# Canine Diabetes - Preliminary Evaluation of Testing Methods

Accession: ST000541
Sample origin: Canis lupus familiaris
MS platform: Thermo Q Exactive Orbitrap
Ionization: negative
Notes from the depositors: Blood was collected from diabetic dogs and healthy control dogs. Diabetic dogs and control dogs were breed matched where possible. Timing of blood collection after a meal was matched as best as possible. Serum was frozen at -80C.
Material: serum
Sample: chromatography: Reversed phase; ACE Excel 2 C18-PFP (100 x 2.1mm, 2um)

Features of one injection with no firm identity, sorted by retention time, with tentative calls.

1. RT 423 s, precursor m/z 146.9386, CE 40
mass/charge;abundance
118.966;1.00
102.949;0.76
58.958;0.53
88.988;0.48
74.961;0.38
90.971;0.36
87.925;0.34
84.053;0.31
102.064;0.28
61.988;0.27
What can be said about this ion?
Likely inorganic or metal-containing ion. The spectrum may be mixed.

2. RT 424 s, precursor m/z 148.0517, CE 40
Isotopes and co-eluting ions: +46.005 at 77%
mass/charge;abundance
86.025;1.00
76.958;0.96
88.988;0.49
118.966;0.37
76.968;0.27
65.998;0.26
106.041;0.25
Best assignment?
Neutral losses: C2H2O to 106.041. No formula scored well. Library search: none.

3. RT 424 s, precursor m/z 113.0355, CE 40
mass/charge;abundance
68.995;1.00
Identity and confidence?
C4H5N2O2-; most likely C4H6N2O2 as [M-H]-. No structure assigned. Some main peaks are unassigned, so the spectrum may be mixed. The spectrum may be mixed.
